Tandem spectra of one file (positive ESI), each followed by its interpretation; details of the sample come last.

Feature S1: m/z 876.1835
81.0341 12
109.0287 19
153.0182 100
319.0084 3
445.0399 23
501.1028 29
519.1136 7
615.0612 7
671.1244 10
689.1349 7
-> Small ions: 109.0287 C6H5O2+, 81.0341 C5H5O+. RT = 315 s

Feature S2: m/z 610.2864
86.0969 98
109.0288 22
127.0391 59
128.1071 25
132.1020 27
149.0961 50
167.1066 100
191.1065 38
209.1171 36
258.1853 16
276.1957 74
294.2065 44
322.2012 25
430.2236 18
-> Best ion formula, uncertain: C30H44NO12+. Confidence 0.60. RT = 315 s.
Assigned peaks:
  86.0969 C5H12N+
  109.0288 C6H5O2+
  128.1071 C7H14NO+
  132.1020 C6H14NO2+
  149.0961 C10H13O+
  167.1066 C10H15O2+
  191.1065 C12H15O2+
  209.1171 C12H17O3+
  258.1853 C17H24NO+
  276.1957 C17H26NO2+
  294.2065 C17H28NO3+
  322.2012 C18H28NO4+
  430.2236 C24H32NO6+

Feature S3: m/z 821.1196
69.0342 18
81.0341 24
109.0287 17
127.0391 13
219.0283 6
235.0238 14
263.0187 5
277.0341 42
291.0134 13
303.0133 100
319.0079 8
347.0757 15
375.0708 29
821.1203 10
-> Best ion formula, uncertain: C38H29O21+. Class: Tannins. Confidence 0.64. RT = 317 s.
Assigned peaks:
  69.0342 C4H5O+
  81.0341 C5H5O+
  109.0287 C6H5O2+
  219.0283 C11H7O5+
  235.0238 C11H7O6+
  263.0187 C12H7O7+
  277.0341 C13H9O7+
  291.0134 C13H7O8+
  347.0757 C17H15O8+
  375.0708 C18H15O9+
  821.1203 precursor

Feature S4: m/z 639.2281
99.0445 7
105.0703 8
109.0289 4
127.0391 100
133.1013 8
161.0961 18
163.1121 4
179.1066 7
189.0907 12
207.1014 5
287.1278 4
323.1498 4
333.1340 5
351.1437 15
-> Best ion formula, uncertain: C30H39O15+. Confidence 0.51. RT = 317 s.
Assigned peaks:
  99.0445 C5H7O2+
  105.0703 C8H9+
  133.1013 C10H13+
  161.0961 C11H13O+
  163.1121 C11H15O+
  179.1066 C11H15O2+
  189.0907 C12H13O2+
  207.1014 C12H15O3+
  323.1498 C17H23O6+
  333.1340 C18H21O6+
  351.1437 C18H23O7+

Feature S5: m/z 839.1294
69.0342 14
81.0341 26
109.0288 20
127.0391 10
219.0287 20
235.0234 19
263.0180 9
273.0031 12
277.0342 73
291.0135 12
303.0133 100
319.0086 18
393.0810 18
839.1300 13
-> C38H31O22+; most likely C38H30O22 as [M+H]+. No structure assigned. Class: Tannins. Confidence 0.76. RT = 319 s.
Assigned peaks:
  69.0342 C4H5O+
  81.0341 C5H5O+
  109.0288 C6H5O2+
  219.0287 C11H7O5+
  235.0234 C11H7O6+
  263.0180 C12H7O7+
  277.0342 C13H9O7+
  291.0135 C13H7O8+
  393.0810 C18H17O10+
  839.1300 precursor

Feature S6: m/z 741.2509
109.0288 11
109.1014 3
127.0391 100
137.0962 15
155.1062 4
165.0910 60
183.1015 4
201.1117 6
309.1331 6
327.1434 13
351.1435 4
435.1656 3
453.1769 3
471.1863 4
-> Ranked ion formulas (unconfirmed): C34H46O16P+ (100% of fragment height). Small ions: 137.0962 C9H13O+, 109.0288 C6H5O2+. RT = 319 s

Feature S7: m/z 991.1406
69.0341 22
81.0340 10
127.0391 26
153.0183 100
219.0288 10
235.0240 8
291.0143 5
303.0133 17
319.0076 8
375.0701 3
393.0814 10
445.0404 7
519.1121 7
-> Small ions: 81.0340 C5H5O+, 69.0341 C4H5O+. RT = 319 s

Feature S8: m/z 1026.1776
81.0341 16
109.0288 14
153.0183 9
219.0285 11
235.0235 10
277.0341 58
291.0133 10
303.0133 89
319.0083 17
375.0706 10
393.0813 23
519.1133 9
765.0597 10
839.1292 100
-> Best ion formula, uncertain: C45H40NO27+. Class: Tannins. Confidence 0.81. RT = 320 s.
Assigned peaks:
  81.0341 C5H5O+
  109.0288 C6H5O2+
  153.0183 C7H5O4+
  219.0285 C11H7O5+
  235.0235 C11H7O6+
  277.0341 C13H9O7+
  291.0133 C13H7O8+
  375.0706 C18H15O9+
  393.0813 C18H17O10+
  519.1133 C24H23O13+
  839.1292 C38H31O22+

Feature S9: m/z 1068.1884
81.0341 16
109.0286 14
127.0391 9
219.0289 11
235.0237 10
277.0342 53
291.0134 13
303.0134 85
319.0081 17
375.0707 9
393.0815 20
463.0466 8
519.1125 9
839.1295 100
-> Small ions: 109.0286 C6H5O2+, 81.0341 C5H5O+. RT = 320 s

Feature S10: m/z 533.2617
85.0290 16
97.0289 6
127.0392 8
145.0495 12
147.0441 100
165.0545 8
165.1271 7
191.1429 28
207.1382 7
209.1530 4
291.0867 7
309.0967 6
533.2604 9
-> Best ion formula, uncertain: C25H41O12+. A better scan would help confirm this. Confidence 0.83. RT = 321 s.
Assigned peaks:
  85.0290 C4H5O2+
  97.0289 C5H5O2+
  145.0495 C6H9O4+
  147.0441 C9H7O2+
  165.0545 C9H9O3+
  165.1271 C11H17O+
  191.1429 C13H19O+
  207.1382 C13H19O2+
  291.0867 C15H15O6+
  533.2604 precursor

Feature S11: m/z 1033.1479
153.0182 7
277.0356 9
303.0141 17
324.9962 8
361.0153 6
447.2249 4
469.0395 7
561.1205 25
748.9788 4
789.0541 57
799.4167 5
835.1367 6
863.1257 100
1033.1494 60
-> C45H38NaO27+; most likely C45H38O27 as [M+Na]+. No structure assigned. Another ion of the same compound would help confirm this. Confidence 0.80. RT = 324 s.
Assigned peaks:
  153.0182 C7H5O4+
  277.0356 C13H9O7+
  863.1257 C38H32NaO22+
  1033.1494 precursor

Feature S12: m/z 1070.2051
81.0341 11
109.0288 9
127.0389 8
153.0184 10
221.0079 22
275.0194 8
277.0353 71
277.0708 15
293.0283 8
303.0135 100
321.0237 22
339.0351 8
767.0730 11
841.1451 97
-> Small ions: 109.0288 C6H5O2+, 81.0341 C5H5O+. RT = 324 s

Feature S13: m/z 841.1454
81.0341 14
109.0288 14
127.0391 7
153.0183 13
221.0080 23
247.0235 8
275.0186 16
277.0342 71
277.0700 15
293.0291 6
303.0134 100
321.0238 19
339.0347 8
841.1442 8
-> Best ion formula, uncertain: C38H33O22+. Confidence 0.64. RT = 324 s.
Assigned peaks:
  81.0341 C5H5O+
  109.0288 C6H5O2+
  153.0183 C7H5O4+
  247.0235 C12H7O6+
  275.0186 C13H7O7+
  277.0342 C13H9O7+
  277.0700 C14H13O6+
  293.0291 C13H9O8+
  321.0238 C14H9O9+
  339.0347 C14H11O10+
  841.1442 precursor

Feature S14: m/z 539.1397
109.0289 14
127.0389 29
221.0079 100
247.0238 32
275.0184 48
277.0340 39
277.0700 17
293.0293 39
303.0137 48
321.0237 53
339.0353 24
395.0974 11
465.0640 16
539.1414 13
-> Best ion formula, uncertain: C24H27O14+. A better scan would help confirm this. Confidence 0.69. RT = 325 s.
Assigned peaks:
  109.0289 C6H5O2+
  247.0238 C12H7O6+
  275.0184 C13H7O7+
  277.0340 C13H9O7+
  277.0700 C14H13O6+
  293.0293 C13H9O8+
  321.0237 C14H9O9+
  339.0353 C14H11O10+
  395.0974 C18H19O10+
  539.1414 precursor
Structure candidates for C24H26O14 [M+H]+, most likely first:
  COc1c(OC(C)=O)cc2c(c1OC(C)=O)C1OC(COC(C)=O)C(OC(C)=O)C(OC(C)=O)C1OC2=O (10%)
  something else (90%)

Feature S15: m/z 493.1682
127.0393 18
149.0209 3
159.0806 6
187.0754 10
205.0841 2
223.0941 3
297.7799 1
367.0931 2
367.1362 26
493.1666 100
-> Best ion formula, uncertain: C22H30NaO11+. Confidence 0.73. RT = 325 s.
Assigned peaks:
  149.0209 C6H6NaO3+
  159.0806 C11H11O+
  187.0754 C12H11O2+
  205.0841 C10H14NaO3+
  223.0941 C10H16NaO4+
  367.1362 C16H24NaO8+
  493.1666 precursor

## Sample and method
Organism: Punica granatum
Instrument: Orbitrap Fusion
Material: leaf
Setting: botanical garden, adult live plants
Title: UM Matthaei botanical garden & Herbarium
